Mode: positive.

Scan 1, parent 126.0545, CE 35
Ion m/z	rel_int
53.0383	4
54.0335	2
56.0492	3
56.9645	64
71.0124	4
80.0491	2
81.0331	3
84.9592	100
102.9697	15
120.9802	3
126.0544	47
Composition C6H8NO2+; not identified further. Some main peaks are unassigned, so the spectrum may be mixed. The spectrum may be mixed. RT 838 s.

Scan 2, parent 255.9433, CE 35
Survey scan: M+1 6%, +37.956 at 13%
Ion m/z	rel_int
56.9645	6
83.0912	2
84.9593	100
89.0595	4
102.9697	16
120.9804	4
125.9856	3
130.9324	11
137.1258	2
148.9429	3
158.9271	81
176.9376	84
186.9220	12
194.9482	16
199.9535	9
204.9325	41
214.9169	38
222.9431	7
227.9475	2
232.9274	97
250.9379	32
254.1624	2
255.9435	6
Likely inorganic or metal-containing ion. (p = 0.80). RT 838 s.

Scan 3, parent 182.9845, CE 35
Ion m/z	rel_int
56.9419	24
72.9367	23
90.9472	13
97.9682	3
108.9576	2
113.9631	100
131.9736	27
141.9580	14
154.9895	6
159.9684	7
Likely inorganic or metal-containing ion. (p = 0.80). RT 838 s.

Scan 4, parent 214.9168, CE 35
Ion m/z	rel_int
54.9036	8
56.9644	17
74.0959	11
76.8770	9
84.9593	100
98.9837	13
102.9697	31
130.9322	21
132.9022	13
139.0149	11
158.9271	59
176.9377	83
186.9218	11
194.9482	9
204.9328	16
Likely inorganic or metal-containing ion. (p = 0.80). RT 838 s.

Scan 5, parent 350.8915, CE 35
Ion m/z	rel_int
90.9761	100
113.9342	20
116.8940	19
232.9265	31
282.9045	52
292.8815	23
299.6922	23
Likely inorganic or metal-containing ion. (p = 0.80). RT 838 s.

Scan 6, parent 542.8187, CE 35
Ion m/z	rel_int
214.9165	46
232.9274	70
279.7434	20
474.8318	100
Likely inorganic or metal-containing ion. This scan alone may not settle the call. (p = 0.78). RT 839 s.

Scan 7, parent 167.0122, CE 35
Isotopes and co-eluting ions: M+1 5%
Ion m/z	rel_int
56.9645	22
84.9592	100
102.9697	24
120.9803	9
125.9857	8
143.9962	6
Likely inorganic or metal-containing ion. (p = 0.80). RT 839 s.

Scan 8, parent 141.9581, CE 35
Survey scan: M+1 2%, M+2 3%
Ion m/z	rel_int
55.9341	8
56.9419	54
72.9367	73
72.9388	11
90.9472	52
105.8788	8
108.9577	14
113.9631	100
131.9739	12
Likely inorganic or metal-containing ion. (p = 0.80). RT 839 s.

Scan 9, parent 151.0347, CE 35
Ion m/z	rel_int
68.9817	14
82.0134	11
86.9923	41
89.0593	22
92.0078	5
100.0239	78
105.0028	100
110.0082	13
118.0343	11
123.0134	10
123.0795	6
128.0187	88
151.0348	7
Reads as magnesium adduct ion (MgC5H7N2O2+). (p = 0.79) The spectrum may be mixed. RT 839 s.

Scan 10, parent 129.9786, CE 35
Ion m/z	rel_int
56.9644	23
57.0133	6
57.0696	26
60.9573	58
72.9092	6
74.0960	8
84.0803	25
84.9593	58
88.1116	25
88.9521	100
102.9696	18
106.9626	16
Likely inorganic or metal-containing ion. (p = 0.80) The spectrum may be mixed. RT 839 s.

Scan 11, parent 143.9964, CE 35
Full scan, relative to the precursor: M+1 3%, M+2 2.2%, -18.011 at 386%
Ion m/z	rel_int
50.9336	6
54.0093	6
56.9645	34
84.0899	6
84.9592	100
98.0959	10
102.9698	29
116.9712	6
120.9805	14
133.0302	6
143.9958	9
Likely inorganic or metal-containing ion. (p = 0.80). RT 839 s.

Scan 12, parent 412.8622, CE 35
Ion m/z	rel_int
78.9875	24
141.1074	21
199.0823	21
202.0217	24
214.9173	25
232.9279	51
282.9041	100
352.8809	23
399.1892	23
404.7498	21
Likely inorganic or metal-containing ion. (p = 0.65). RT 840 s.

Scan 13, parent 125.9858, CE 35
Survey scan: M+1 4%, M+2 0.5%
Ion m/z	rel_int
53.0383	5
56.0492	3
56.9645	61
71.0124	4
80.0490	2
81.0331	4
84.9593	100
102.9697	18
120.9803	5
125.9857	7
Reads as calcium adduct ion (CaC3H4NO2+). (p = 0.65). RT 840 s.

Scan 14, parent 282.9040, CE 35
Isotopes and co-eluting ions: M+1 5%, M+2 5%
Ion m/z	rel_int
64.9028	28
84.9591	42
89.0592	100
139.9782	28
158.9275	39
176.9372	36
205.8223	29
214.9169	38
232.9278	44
Likely inorganic or metal-containing ion. (p = 0.80). RT 840 s.

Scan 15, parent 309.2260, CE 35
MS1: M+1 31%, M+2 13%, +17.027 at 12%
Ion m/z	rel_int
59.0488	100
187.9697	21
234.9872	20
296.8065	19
[M+H]+ of C15H32O6; a weak lead is PPG (5), CC(O)COC(C)COC(C)COC(C)COC(C)CO or something close to it. (p = 0.51). RT 840 s.
Peaks:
  m/z 59.0488 C3H7O+
Ranked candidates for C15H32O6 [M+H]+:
  PPG (5), CC(O)COC(C)COC(C)COC(C)COC(C)CO 46%
  not listed 54%

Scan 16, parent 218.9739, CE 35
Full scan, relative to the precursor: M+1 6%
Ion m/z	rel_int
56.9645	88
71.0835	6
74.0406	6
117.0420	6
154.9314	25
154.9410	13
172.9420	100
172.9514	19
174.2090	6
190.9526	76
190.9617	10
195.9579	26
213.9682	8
Likely inorganic or metal-containing ion. (p = 0.80). RT 840 s.

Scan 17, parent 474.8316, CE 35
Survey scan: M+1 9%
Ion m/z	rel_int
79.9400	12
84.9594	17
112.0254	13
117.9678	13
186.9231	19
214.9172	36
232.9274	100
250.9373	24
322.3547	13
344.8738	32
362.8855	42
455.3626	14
Likely inorganic or metal-containing ion. (p = 0.80). RT 840 s.

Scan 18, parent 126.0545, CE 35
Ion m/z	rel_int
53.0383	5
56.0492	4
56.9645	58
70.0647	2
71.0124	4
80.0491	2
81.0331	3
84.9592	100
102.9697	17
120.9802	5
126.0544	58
Composition C6H8NO2+; not identified further. Some main peaks are unassigned, so the spectrum may be mixed. The spectrum may be mixed. RT 841 s.

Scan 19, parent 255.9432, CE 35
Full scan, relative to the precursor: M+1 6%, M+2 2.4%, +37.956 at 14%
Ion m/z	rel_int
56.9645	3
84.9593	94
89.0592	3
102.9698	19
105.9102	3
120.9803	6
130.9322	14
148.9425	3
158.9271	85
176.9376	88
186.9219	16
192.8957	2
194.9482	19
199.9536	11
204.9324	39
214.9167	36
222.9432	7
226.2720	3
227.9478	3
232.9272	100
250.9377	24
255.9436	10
Likely inorganic or metal-containing ion. (p = 0.80). RT 841 s.

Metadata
Sample origin: Homo sapiens
Mass spectrometer: Obitrap ID-X Tribrid
Clinical group: deceased body donor
Material: tibial bone
Method: HILIC, positive ESI, metabolomics
Decomposition stage: Skeletonised
Time: 219 days post-mortem
Data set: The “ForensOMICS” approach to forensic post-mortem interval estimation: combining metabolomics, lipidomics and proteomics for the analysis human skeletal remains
